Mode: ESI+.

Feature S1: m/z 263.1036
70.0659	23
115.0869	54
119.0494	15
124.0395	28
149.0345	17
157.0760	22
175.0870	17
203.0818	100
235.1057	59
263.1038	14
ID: Losses from the precursor: C2H4O2 to 203.0818. Small ions: 157.0760 C10H9N2+, 149.0345 C7H5N2O2+, 124.0395 C6H6NO2+, 115.0869 C5H11N2O+. tR 525 s.

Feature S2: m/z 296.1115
86.0970	11	C5H12N+
88.0398	9	C3H6NO2+
102.0554	100	C4H8NO2+
107.0495	49	C7H7O+
121.0650	12	C8H9O+
162.0761	36	C6H12NO4+
165.0698	8	C13H9+
192.0808	9
220.0759	6
236.0911	9
ID: Likely formula C14H17NO6 ([M+H]+, ion C14H18NO6+). Estimated probability 0.74. tR 526 s.

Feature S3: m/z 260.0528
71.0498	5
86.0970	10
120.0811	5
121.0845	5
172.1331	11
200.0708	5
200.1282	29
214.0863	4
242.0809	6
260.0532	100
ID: The ion is C11H11NNaO5+. Another ion of the same compound would help confirm this. tR 526 s.

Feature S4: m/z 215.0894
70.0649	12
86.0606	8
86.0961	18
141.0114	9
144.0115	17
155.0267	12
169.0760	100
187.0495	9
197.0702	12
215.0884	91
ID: Small ions: 86.0606 C4H8NO+, 70.0649 C4H8N+. tR 527 s.

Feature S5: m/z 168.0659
84.0450	67	C4H6NO+
86.0606	25	C4H8NO+
96.0449	26	C5H6NO+
100.0761	25
110.0604	33	C6H8NO+
111.0446	23	C6H7O2+
112.0478	60
114.0553	100	C5H8NO2+
142.0325	26
142.0491	29
ID: Tentative composition C8H10NO3+. Estimated probability 0.77. tR 529 s.

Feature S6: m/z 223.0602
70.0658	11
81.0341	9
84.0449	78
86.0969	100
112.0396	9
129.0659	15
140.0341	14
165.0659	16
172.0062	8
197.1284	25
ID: Small ions: 165.0659 C8H9N2O2+, 129.0659 C5H9N2O2+, 112.0396 C5H6NO2+, 84.0449 C4H6NO+, 81.0341 C5H5O+. Commonly read as 84.0449 (glutamate or glutamine fragment), though other structures fit. tR 530 s.

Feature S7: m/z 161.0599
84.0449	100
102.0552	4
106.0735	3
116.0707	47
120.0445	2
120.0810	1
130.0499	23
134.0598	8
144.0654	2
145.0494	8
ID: Tentative composition C10H9O2+. May be an in-source fragment. Much of the strong signal is not assigned to this ion. tR 531 s.

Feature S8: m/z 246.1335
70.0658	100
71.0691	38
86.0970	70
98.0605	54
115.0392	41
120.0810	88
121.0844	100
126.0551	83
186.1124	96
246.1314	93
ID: Losses from the precursor: C2H4O2 to 186.1124. Small ions: 126.0551 C6H8NO2+, 115.0392 C5H7O3+, 98.0605 C5H8NO+, 86.0970 C5H12N+. Commonly read as 86.0970 (leucine or isoleucine immonium), though other structures fit. tR 531 s.

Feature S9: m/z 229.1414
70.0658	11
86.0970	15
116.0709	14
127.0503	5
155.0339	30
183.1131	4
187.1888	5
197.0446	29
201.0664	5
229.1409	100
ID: Small ions: 86.0970 C5H12N+. Commonly read as 86.0970 (leucine or isoleucine immonium), though other structures fit. tR 532 s.

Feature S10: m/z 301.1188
70.0658	11	C4H8N+
84.0450	14	C4H6NO+
116.0709	23	C5H10NO2+
128.0708	7	C6H10NO2+
146.0601	8	C9H8NO+
156.0656	11	C7H10NO3+
158.0602	9	C10H8NO+
171.0264	8
177.0546	7	C10H9O3+
301.1178	100	precursor
ID: Likely formula C16H16N2O4 ([M+H]+, ion C16H17N2O4+). This scan alone may not settle the call. Estimated probability 0.75. tR 533 s.

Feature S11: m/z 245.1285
70.0657	92	C4H8N+
71.0690	34
98.0603	34	C5H8NO+
99.0635	18
120.0808	84	C8H10N+
121.0842	100
154.0734	18	C7H10N2O2+•
155.0771	18
173.1152	11
218.1365	14
ID: [M+H]+ of C14H16N2O2; probably cyclo(L-Phe-D-Pro), O=C1NC(Cc2ccccc2)C(=O)N2CCCC12 or a near isomer. Estimated probability 0.88. tR 533 s.
Candidates for C14H16N2O2 [M+H]+, with the chance of each: cyclo(L-Phe-D-Pro), O=C1NC(Cc2ccccc2)C(=O)N2CCCC12 0.88; not listed 0.12

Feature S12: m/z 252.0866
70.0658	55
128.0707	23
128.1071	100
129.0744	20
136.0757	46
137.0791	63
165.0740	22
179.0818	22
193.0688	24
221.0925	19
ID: Tentative composition C12H14NO5+. tR 534 s.

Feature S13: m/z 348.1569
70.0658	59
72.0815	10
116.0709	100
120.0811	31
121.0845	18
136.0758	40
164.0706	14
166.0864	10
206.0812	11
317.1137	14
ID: Small ions: 136.0758 C8H10NO+, 120.0811 C8H10N+, 116.0709 C5H10NO2+. Commonly read as 136.0758 (tyrosine immonium), 120.0811 (phenylalanine immonium), though other structures fit. tR 535 s.

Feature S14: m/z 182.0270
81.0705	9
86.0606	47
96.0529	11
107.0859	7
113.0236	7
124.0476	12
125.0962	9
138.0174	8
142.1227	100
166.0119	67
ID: Not annotated. tR 536 s.

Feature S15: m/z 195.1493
70.0658	51	C4H8N+
72.0814	100	C4H10N+
84.0450	49	C4H6NO+
86.0970	40	C5H12N+
98.0605	36	C5H8NO+
107.0859	27	C8H11+
124.1123	27	C8H14N+
133.1012	18	C10H13+
137.0598	34
169.1335	47	C9H17N2O+
ID: Tentative composition C11H19N2O+. This scan alone may not settle the call. Estimated probability 0.88. tR 536 s.

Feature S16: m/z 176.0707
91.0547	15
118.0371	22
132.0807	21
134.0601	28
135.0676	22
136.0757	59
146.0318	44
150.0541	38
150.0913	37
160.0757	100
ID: The ion is C10H10NO2+. tR 537 s.

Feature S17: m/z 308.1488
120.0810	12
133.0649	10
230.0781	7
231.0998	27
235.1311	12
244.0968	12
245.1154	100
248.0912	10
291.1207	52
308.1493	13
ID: Small ions: 120.0810 C8H10N+. tR 537 s.

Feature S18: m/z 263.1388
70.0658	5	C4H8N+
81.0341	5	C5H5O+
116.0709	9	C5H10NO2+
120.0811	12	C8H10N+
121.0287	91	C7H5O2+
123.0443	100	C7H7O2+
136.0758	6	C8H10NO+
203.0334	11
245.0807	31
263.1353	11
ID: Likely formula C14H18N2O3 ([M+H]+, ion C14H19N2O3+). Estimated probability 0.74. tR 538 s.

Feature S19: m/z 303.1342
80.0501	8	C5H6N+
86.0970	24	C5H12N+
108.0447	46	C6H6NO+
116.0709	8	C5H10NO2+
126.0551	21	C6H8NO2+
151.0502	20	C7H7N2O2+
162.0761	10	C6H12NO4+
173.0710	9	C10H9N2O+
211.0877	11	C13H11N2O+
253.0971	100	C15H13N2O2+
ID: Likely formula C16H18N2O4 ([M+H]+, ion C16H19N2O4+). This scan alone may not settle the call. Estimated probability 0.77. tR 538 s.
Candidates for C16H18N2O4 [M+H]+, with the chance of each: C=CC1=C(C)C(=CC2=C(C)C(CCC(=O)O)C(=O)N2)NC1=O 0.08; CCC1=C(C)C(=O)NC1=CC1=NC(=O)C(CCC(=O)O)=C1C (in silico) 0.06; not listed 0.86

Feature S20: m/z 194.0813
92.0499	5	C6H6N+
118.0370	7
119.0493	6	C8H7O+
136.0756	27	C8H10NO+
137.0596	13	C8H9O2+
140.0341	100	C6H6NO3+
146.0316	20
164.0703	7	C9H10NO2+
178.0580	20
182.0446	35
ID: Tentative composition C10H12NO3+. Estimated probability 0.79. tR 538 s.

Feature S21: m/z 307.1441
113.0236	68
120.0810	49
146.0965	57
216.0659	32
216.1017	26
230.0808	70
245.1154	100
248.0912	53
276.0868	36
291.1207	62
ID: The ion is C19H19N2O2+. This scan alone may not settle the call. tR 540 s.

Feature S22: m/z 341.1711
178.1226	32	C11H16NO+
180.0654	27	C9H10NO3+
236.1280	43	C13H18NO3+
238.1436	36	C13H20NO3+
263.1389	21	C14H19N2O3+
264.1229	100	C14H18NO4+
278.1385	22	C15H20NO4+
281.1494	28	C14H21N2O4+
288.1228	36	C16H18NO4+
306.1334	77	C16H20NO5+
ID: Tentative composition C16H25N2O6+. Estimated probability 0.65. tR 542 s.

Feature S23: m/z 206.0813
90.0555	76	C3H8NO2+
91.0547	100	C7H7+
101.0601	29	C5H9O2+
112.0396	22	C5H6NO2+
119.0857	17	C9H11+
120.0810	19	C8H10N+
121.0650	50	C8H9O+
148.0757	38	C9H10NO+
176.0705	18	C10H10NO2+
180.1018	39
ID: Likely formula C11H11NO3 ([M+H]+, ion C11H12NO3+). Estimated probability 0.84. tR 544 s.

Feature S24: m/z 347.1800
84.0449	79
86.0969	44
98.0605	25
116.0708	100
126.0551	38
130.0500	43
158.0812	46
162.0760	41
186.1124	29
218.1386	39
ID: Losses from the precursor: C5H7NO3 to 218.1386. Small ions: 158.0812 C7H12NO3+, 130.0500 C5H8NO3+, 126.0551 C6H8NO2+, 116.0708 C5H10NO2+, 98.0605 C5H8NO+, 86.0969 C5H12N+, 84.0449 C4H6NO+. Commonly read as 86.0969 (leucine or isoleucine immonium), 84.0449 (glutamate or glutamine fragment), though other structures fit. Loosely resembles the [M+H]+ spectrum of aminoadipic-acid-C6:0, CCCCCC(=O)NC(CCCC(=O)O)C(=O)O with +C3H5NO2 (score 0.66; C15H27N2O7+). tR 544 s.

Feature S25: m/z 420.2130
86.0970	37	C5H12N+
136.0757	74	C8H10NO+
137.0600	28	C8H9O2+
137.0792	40
179.0703	35	C10H11O3+
180.0738	27
196.0968	45	C10H14NO3+
197.1004	35
243.0876	100	C11H15O6+
378.1532	88
ID: Likely formula C21H29N3O6 ([M+H]+, ion C21H30N3O6+). Estimated probability 0.75. tR 545 s.

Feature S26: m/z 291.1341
84.0449	27	C4H6NO+
88.0398	21	C3H6NO2+
120.0810	49	C8H10N+
121.0844	42
136.0617	23
144.0656	17	C6H10NO3+
181.1053	17
228.1229	100
232.0969	19	C13H14NO3+
232.1167	21
ID: Tentative composition C15H19N2O4+. Estimated probability 0.61. tR 545 s.

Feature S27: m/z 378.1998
84.0449	10	C4H6NO+
120.0810	24	C8H10N+
144.0655	9	C6H10NO3+
154.0838	15	C6H13NNaO2+
184.2060	100	C12H26N+
219.1104	8	C10H16N2NaO2+
247.1053	13	C11H16N2NaO3+
265.1157	27	C11H18N2NaO4+
332.1494	7
378.2004	88	precursor
ID: Tentative composition C17H29N3NaO5+. This scan alone may not settle the call. Estimated probability 0.80. tR 547 s.

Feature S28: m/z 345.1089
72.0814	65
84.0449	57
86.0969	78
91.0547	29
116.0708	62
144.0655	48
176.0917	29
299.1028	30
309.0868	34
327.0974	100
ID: Small ions: 144.0655 C6H10NO3+, 116.0708 C5H10NO2+, 91.0547 C7H7+, 86.0969 C5H12N+, 84.0449 C4H6NO+. Commonly read as 91.0547 (benzyl or tropylium), 86.0969 (leucine or isoleucine immonium), 84.0449 (glutamate or glutamine fragment), though other structures fit. tR 547 s.

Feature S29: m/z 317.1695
84.0449	81	C4H6NO+
86.0969	94	C5H12N+
110.0603	66	C6H8NO+
116.0708	100	C5H10NO2+
122.0239	44	C6H4NO2+
128.0707	71	C6H10NO2+
162.0760	42	C6H12NO4+
180.1214	51
289.1738	91
299.1585	59
ID: Likely formula C14H24N2O6 ([M+H]+, ion C14H25N2O6+). This scan alone may not settle the call. Estimated probability 0.73. tR 549 s.
Candidates for C14H24N2O6 [M+H]+, with the chance of each: CC(=O)NC(CC(C)C)C(=O)NC(CCCC(=O)O)C(=O)O (in silico) 0.06; COC(=O)CCC(NC(=O)C(CC(C)C)NC(C)=O)C(=O)O 0.05; not listed 0.89

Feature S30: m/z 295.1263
117.0338	7	C8H5O+
118.0371	9
138.0914	8	C8H12NO+
145.0284	32	C9H5O2+
146.0318	47
147.0440	7	C9H7O2+
152.1070	13	C9H14NO+
177.0546	55	C10H9O3+
178.0581	100
295.1262	31	precursor
ID: Tentative composition C12H20N2NaO5+. Another ion of the same compound would help confirm this. Estimated probability 0.79. tR 551 s.

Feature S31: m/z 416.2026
72.0814	30	C4H10N+
84.0450	70	C4H6NO+
86.0970	100	C5H12N+
115.0392	58	C5H7O3+
116.0709	26	C5H10NO2+
144.0655	95	C6H10NO3+
161.0920	58	C6H13N2O3+
168.1018	25	C9H14NO2+
196.0967	38	C10H14NO3+
228.1230	73	C11H18NO4+
ID: Tentative composition C18H30N3O8+. Estimated probability 0.58. tR 551 s.

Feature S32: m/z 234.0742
91.0548	16	C7H7+
117.0576	15	C8H7N+•
136.0758	100	C8H10NO+
146.0600	15	C9H8NO+
174.0546	24	C10H8NO2+
188.0706	12	C11H10NO2+
192.0653	34	C10H10NO3+
202.0476	25
206.0812	24	C11H12NO3+
234.0760	64	precursor
ID: Likely formula C12H11NO4 ([M+H]+, ion C12H12NO4+). Estimated probability 0.73. tR 555 s.

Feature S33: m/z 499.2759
70.0658	17	C4H8N+
72.0815	8	C4H10N+
84.0450	21	C4H6NO+
86.0970	100	C5H12N+
116.0709	18	C5H10NO2+
134.0966	11	C9H12N+
136.0757	8	C8H10NO+
162.0762	21	C6H12NO4+
197.1284	7	C10H17N2O2+
245.1861	6	C12H25N2O3+
ID: Tentative composition C23H39N4O8+. Estimated probability 0.78. tR 556 s.

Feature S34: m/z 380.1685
70.0658	14	C4H8N+
75.0447	100	C3H7O2+
86.0970	12	C5H12N+
101.0602	28	C5H9O2+
116.0709	7	C5H10NO2+
120.0810	12	C8H10N+
136.0758	9	C8H10NO+
180.1020	21	C10H14NO2+
223.0537	7
362.1002	6
ID: Tentative composition C19H26NO7+. Estimated probability 0.64. tR 556 s.

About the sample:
Mass spectrometer: Q Exactive
Study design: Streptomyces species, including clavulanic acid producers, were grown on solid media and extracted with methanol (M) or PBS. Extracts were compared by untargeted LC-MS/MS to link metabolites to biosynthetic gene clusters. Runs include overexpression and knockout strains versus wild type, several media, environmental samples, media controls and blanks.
Extract: methanol
Run type: medium control
Title: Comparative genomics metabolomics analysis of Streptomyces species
